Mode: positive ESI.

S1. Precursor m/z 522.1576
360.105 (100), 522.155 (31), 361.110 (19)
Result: C22H29NNaO12+; most likely C22H29NO12 as [M+Na]+. No structure assigned. Likely class: Indoles and derivatives. Elutes at 186 s.
Peak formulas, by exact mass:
  522.155 C22H29NNaO12+ precursor
  360.105 C16H19NNaO7+
Candidates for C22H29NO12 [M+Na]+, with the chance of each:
  O=C(Cc1c[nH]c2ccccc12)OC1C(O)C(O)C(O)C(OC2OC(CO)C(O)C(O)C2O)C1O 8%
  O=C(Cc1c[nH]c2ccccc12)OC1C(OC2(CO)OC(CO)C(O)C2O)OC(CO)C(O)C1O (in silico) 5%
  O=C(Cc1c[nH]c2ccccc12)OCC1OC(OC2(CO)OC(CO)C(O)C2O)C(O)C(O)C1O 5%
  none of these 82%

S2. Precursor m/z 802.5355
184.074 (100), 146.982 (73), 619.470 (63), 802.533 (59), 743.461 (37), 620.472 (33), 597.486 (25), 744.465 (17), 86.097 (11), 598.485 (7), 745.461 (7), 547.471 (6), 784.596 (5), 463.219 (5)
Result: The ion is C44H78NNaO8P+. Likely class: Glycerophospholipids. This scan alone may not settle the call. Elutes at 469 s.
Peak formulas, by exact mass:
  802.533 C44H78NNaO8P+ precursor
  743.461 C41H69NaO8P+
  146.982 C2H5NaO4P+
  86.097 C5H12N+

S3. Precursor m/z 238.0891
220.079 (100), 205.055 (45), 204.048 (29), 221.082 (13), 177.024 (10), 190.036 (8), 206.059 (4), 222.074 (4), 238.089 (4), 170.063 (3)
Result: Ion formula probably C12H16NO2S+. Elutes at 311 s.
Peak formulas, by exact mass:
  238.089 C12H16NO2S+ precursor
  220.079 C12H14NOS+
  205.055 C11H11NOS+•
  204.048 C11H10NOS+
  177.024 C9H7NOS+•

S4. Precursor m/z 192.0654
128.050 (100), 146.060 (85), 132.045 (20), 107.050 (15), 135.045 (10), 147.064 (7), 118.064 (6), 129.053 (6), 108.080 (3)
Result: Likely (2-oxo-2,3-dihydro-1H-indol-3-yl)acetic acid, O=C(O)CC1C(O)=Nc2ccccc21 (C10H9NO3, [M+H]+). Likely class: Indoles and derivatives. Elutes at 196 s.
Peak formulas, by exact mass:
  146.060 C9H8NO+
  135.045 C8H7O2+
  132.045 C8H6NO+ (*C1C(O)=Nc2ccccc21)
  128.050 C9H6N+
  107.050 C7H7O+
Candidates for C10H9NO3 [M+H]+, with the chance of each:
  (2-oxo-2,3-dihydro-1H-indol-3-yl)acetic acid, O=C(O)CC1C(O)=Nc2ccccc21 87%
  none of these 13%

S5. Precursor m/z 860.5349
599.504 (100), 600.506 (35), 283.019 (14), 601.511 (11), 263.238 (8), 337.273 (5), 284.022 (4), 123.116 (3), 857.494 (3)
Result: Tentatively the lipid PI 34:1 (C43H81O13P, [M+Na]+). The selected precursor is its M+1 isotope peak. Elutes at 519 s.

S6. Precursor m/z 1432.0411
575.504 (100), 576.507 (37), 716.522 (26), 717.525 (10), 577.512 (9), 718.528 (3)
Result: The ion is C78H149N2O16P2+. Another ion of the same compound would help confirm this. Much of the strong signal is not assigned to this ion. Elutes at 533 s.

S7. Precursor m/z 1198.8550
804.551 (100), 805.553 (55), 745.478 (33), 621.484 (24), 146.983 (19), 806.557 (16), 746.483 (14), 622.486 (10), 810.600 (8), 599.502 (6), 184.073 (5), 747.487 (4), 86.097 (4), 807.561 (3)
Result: Tentatively CC=CCC(C)C(O)C1C(=O)NC(CC)C(=O)N(C)CC(=O)N(C)C(CC(C)C)C(=O)NC(C(C)C)C(=O)N(C)C(CC(C)C)C(=O)NC(CC)C(=O)NC(C)C(=O)N(C)C(CC(C)C)C(=O)N(C)C(CC(C)C)C(=O)N(C)C(C(C)C)C(=O)N1C or a related isomer (C63H113N11O12, [M+H-H2O]+). Likely class: Peptidomimetics. Elutes at 564 s.
Peak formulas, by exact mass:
  745.478 C45H65N2O7+

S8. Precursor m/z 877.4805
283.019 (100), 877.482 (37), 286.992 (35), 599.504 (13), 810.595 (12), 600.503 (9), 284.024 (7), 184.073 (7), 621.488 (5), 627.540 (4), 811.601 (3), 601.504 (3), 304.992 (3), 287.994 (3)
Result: Tentatively the lipid PI 36:6 (C45H75O13P, [M+Na]+). Elutes at 510 s.
Peak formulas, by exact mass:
  877.482 C45H75NaO13P+ precursor
  621.488 C41H65O4+
  599.504 C39H67O4+
  286.992 C8H9NaO8P+
  283.019 C6H13NaO9P+

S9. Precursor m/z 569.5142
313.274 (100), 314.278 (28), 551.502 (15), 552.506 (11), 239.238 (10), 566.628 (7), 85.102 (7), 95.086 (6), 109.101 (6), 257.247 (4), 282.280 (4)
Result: C35H69O5+; most likely C35H68O5 as [M+H]+. No structure assigned. Likely class: Glycerolipids. Elutes at 661 s.
Peak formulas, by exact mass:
  551.502 C35H67O4+
  313.274 C19H37O3+
  257.247 C16H33O2+
  109.101 C8H13+
  95.086 C7H11+
  85.102 C6H13+

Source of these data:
Source given for the study: food metagenome
Instrument: maXis
Extract: ethanol
Method: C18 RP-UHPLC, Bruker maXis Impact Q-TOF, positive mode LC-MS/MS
Material: food and beverage
Study: Global Foodomics dataset 3500
Keywords: food
Accession: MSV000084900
